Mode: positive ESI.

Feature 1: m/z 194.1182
135.0442:100[C8H7O2+ (C3H9N lost)] 107.0489:64[C7H7O+ (C4H9NO lost)] 108.0545:14 194.1146:13 100.9460:13 135.0160:10 97.0198:9 149.0403:9 81.9606:8 104.0085:8 97.0651:8[C6H9O+ (C5H7NO lost)] 161.9106:8 80.9959:8 136.0518:8 159.9875:8 163.9414:7 109.9634:7 145.9408:7 154.9954:7 178.9257:6 84.9599:6 82.9809:5 157.9499:5 97.9689:5
ID: Ion formula probably C11H16NO2+. This scan alone may not settle the call. It comes off at 59 s.

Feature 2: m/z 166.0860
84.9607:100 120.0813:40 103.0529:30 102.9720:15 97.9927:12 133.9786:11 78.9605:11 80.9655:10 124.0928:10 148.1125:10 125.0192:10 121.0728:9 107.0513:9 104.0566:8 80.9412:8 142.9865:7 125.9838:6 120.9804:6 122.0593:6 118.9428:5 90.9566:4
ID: Ion formula probably C9H12NO2+. This scan alone may not settle the call. Some main peaks are unassigned, so the spectrum may be mixed. It comes off at 61 s.

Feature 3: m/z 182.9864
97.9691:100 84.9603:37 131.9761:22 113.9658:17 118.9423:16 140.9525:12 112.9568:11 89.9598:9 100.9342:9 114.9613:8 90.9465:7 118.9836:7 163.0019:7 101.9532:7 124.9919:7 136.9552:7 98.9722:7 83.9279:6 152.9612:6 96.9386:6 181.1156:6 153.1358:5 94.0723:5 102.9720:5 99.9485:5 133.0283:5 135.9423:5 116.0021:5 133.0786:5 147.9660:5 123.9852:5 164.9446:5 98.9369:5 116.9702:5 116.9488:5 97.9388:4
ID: Likely inorganic or metal-containing ion. It comes off at 62 s.

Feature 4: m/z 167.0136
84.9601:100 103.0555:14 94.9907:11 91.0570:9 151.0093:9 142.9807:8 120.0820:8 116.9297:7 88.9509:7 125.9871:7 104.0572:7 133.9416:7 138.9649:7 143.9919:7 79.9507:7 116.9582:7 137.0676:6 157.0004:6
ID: Likely inorganic or metal-containing ion. This scan alone may not settle the call. It comes off at 81 s.

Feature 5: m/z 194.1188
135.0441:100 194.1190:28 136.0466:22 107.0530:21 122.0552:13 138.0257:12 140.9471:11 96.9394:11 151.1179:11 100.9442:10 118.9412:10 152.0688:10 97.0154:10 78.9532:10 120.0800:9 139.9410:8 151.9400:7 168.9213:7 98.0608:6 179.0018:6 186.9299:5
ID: Ion formula C11H16NO2+; adduct and structure open. This scan alone may not settle the call. Some main peaks are unassigned, so the spectrum may be mixed. It comes off at 88 s.

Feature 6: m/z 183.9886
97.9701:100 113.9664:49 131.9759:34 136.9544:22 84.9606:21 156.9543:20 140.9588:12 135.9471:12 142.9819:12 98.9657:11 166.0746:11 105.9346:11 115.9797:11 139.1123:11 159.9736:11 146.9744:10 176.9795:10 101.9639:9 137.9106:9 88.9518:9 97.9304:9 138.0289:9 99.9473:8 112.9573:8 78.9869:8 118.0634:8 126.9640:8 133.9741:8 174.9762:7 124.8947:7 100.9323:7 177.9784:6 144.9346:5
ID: Likely inorganic or metal-containing ion. It comes off at 98 s.

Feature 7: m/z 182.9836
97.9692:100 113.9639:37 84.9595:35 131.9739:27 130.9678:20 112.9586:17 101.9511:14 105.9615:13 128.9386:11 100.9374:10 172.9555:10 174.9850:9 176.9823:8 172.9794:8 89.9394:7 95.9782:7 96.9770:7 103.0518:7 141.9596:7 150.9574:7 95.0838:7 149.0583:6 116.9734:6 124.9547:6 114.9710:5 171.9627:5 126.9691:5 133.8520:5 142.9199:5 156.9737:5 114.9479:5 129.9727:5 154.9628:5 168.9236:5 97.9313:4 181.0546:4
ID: Likely inorganic or metal-containing ion. It comes off at 113 s.

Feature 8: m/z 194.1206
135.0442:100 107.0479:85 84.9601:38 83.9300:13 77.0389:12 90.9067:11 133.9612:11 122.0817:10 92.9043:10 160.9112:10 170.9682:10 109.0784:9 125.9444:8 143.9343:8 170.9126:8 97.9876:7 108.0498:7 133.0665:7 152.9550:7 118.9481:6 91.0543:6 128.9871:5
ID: Formula: undetermined. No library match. It comes off at 124 s.

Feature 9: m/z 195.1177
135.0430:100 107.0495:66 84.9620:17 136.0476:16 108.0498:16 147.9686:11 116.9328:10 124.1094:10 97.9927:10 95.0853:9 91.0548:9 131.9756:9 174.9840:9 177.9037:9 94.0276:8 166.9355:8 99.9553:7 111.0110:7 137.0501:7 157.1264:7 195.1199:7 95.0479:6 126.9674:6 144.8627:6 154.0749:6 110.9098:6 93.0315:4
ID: By mass alone: 91.0548 C7H7+. Formula: undetermined. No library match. It comes off at 129 s.

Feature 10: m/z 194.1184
135.0439:100[C8H7O2+ (C3H9N lost)] 107.0490:82[C7H7O+ (C4H9NO lost)] 194.1182:12[C11H16NO2+ (precursor)] 136.0500:8 106.9865:4 134.9408:3 107.8715:3 100.0252:3 89.0374:3 82.9307:3 107.0122:3 118.9221:3 103.0289:2 134.0665:2 170.9648:2 149.0026:2 150.9339:2 77.0379:2 121.0742:2 165.1342:2 113.9404:2 107.9554:2 113.9674:2 136.9203:2 84.9588:1
ID: Ion formula C11H16NO2+; adduct and structure open. This scan alone may not settle the call. It comes off at 133 s.

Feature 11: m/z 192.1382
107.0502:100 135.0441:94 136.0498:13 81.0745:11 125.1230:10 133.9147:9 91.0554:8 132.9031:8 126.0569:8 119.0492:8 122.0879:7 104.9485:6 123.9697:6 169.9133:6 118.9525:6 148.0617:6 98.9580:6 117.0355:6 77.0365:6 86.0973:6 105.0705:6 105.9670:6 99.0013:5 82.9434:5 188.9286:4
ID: Ion formula C12H18NO+; adduct and structure open. Some main peaks are unassigned, so the spectrum may be mixed. It comes off at 138 s.

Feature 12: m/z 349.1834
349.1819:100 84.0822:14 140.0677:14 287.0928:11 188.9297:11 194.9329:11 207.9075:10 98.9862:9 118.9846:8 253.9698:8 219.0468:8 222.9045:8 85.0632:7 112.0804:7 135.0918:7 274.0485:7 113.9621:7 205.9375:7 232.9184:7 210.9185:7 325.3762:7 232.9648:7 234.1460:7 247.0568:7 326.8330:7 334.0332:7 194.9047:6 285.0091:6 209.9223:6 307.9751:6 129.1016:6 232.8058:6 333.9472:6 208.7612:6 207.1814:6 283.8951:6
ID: Ion formula probably C18H23F2N4O+. This scan alone may not settle the call. It comes off at 146 s.

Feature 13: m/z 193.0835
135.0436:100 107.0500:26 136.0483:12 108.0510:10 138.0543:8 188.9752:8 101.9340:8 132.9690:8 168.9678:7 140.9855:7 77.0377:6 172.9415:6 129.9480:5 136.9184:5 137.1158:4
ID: Ion formula probably C9H14NaO3+. This scan alone may not settle the call. It comes off at 155 s.

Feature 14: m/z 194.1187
135.0434:100[C8H7O2+ (C3H9N lost)] 107.0500:50[C7H7O+ (C4H9NO lost)] 194.1184:22[C11H16NO2+ (precursor)] 136.0464:20 90.9035:16 91.0554:16 181.9795:10 82.0657:10[C5H8N+] 159.0152:9 133.0653:9[C9H9O+ (C2H7NO lost)] 130.9626:8 95.0847:8[C7H11+ (C4H5NO2 lost)] 150.0782:8 151.0882:8 154.9711:8 162.9222:8 158.9249:7 92.9012:7 188.9342:7 182.2104:6 170.9439:6 182.0474:6 181.8581:5
ID: Ion formula C11H16NO2+; adduct and structure open. This scan alone may not settle the call. It comes off at 165 s.
Structure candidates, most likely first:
  (4-carboxyphenyl)methyl-trimethylazanium, C[N+](C)(C)Cc1ccc(C(=O)O)cc1 as [M]+ 0.13
  2-phenyl-2-(trimethylazaniumyl)acetate, C[N+](C)(C)C(C(=O)[O-])c1ccccc1 as [M+H]+ 0.03
  C[N+](C)(C)CC(=O)c1ccc(O)cc1 as [M]+ (in silico) 0.03
  none of these 0.81

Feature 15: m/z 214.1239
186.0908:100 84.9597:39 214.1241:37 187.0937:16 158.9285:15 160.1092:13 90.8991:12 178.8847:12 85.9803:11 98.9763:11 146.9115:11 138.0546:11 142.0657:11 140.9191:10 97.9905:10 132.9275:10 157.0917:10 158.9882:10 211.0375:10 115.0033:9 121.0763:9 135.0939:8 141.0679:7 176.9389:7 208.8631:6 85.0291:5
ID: Ion formula C14H16NO+; adduct and structure open. This scan alone may not settle the call. Some main peaks are unassigned, so the spectrum may be mixed. It comes off at 174 s.

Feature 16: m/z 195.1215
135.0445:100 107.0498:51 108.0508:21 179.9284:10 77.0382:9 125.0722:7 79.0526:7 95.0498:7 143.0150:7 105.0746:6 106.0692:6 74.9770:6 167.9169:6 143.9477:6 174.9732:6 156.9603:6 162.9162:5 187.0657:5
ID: Ion formula probably C11H16NO2+. What was isolated is the M+1 isotope of that ion. It comes off at 200 s.

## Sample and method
Instrument: maXis
Study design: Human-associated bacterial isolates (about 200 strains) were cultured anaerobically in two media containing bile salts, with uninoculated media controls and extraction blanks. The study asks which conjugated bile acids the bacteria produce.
Run type: blank
Method: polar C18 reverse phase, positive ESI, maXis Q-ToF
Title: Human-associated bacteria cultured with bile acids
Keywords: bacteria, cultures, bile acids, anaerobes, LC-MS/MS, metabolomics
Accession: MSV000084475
